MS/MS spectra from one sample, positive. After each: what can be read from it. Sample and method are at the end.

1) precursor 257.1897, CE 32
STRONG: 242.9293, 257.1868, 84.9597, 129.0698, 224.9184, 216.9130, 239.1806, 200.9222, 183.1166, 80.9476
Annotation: Low-mass fragments fit 129.0698 C10H9+. The spectrum may be mixed. Retention 12.3 min.

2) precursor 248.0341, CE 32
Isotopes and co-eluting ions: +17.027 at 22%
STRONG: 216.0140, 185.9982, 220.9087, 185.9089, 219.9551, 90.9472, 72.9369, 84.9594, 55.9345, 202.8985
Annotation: Likely inorganic or metal-containing ion. Estimated probability 0.80. Retention 12.3 min.

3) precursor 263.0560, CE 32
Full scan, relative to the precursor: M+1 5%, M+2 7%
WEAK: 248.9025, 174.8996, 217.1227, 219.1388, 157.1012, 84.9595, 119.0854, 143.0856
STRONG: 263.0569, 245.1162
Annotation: Likely inorganic or metal-containing ion. This scan alone may not settle the call. Estimated probability 0.78. Retention 12.3 min.

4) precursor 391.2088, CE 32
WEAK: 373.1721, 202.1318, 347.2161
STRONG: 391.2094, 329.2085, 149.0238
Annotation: C20H32NaO6+; most likely C20H32O6 as [M+Na]+. No structure assigned. Estimated probability 0.77. The spectrum may be mixed. Retention 12.3 min.

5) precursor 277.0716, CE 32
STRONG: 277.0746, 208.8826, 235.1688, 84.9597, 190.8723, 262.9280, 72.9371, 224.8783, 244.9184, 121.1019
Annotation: Likely inorganic or metal-containing ion. This scan alone may not settle the call. Estimated probability 0.78. The spectrum may be mixed. Retention 12.3 min.

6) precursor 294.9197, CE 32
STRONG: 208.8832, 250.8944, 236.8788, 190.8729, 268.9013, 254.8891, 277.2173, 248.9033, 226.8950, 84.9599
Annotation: Likely inorganic or metal-containing ion. Estimated probability 0.80. The spectrum may be mixed. Retention 12.3 min.

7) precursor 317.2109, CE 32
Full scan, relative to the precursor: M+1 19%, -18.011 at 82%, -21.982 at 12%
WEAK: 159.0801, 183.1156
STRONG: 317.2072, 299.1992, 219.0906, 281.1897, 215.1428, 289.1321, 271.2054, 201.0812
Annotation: Neutral losses: 2 H2O to 281.1897, CH2O2 to 271.2054. Retention 12.3 min.

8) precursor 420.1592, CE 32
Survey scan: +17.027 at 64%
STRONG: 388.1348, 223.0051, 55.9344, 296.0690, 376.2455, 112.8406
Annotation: Likely iron adduct ion: FeC18H35NO4Cl+. This scan alone may not settle the call. Estimated probability 0.79. Retention 12.3 min.

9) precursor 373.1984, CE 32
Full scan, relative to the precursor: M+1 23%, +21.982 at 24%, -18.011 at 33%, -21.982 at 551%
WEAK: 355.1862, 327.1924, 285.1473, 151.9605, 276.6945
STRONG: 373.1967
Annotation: Neutral losses: CH2O2 to 327.1924. C20H30NaO5+; most likely C20H30O5 as [M+Na]+. No structure assigned. Retention 12.3 min.

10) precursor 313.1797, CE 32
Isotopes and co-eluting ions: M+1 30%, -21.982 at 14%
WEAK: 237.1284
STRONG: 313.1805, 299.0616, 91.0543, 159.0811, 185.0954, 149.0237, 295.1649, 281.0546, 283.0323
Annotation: Low-mass fragments fit 91.0543 C7H7+. Possible markers: 91.0543 (benzyl or tropylium). Retention 12.3 min.

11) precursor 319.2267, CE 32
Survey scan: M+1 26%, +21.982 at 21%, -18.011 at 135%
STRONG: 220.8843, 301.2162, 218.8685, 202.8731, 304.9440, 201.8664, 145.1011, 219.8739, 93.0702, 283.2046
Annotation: Neutral losses: H2O to 301.2162, 2 H2O to 283.2046. Low-mass fragments fit 145.1011 C11H13+, 93.0702 C7H9+. Retention 12.3 min.

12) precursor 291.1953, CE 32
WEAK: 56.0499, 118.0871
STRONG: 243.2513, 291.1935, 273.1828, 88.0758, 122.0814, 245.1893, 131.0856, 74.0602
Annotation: C18H27O3+; most likely C18H26O3 as [M+H]+. No structure assigned. The spectrum may be mixed. Retention 12.3 min.

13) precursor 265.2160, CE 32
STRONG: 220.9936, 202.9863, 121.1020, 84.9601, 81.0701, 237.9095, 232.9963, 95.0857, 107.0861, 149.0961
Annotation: Ion formula probably C17H29O2+. The spectrum may be mixed. Retention 12.3 min.

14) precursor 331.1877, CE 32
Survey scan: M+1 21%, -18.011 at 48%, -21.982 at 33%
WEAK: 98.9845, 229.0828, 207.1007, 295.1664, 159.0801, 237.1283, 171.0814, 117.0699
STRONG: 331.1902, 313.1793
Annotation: Neutral losses: 2 H2O to 295.1664. Ion formula probably C18H28NaO4+. Retention 12.3 min.

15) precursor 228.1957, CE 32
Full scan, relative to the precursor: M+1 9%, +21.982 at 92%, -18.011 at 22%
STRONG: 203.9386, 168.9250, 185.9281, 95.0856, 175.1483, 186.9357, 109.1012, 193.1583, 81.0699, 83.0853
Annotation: Neutral losses: H2O + NH3 to 193.1583. Ion formula C13H26NO2+; adduct and structure open. Retention 12.3 min.

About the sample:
Organism: Homo sapiens
MS platform: Thermo Q Exactive HF-X Orbitrap
Preparation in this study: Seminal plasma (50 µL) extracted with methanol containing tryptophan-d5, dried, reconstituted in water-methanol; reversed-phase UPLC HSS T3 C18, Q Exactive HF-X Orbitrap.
Material: seminal plasma
Clinical group: normal semen quality
Birth outcome: Live birth
Run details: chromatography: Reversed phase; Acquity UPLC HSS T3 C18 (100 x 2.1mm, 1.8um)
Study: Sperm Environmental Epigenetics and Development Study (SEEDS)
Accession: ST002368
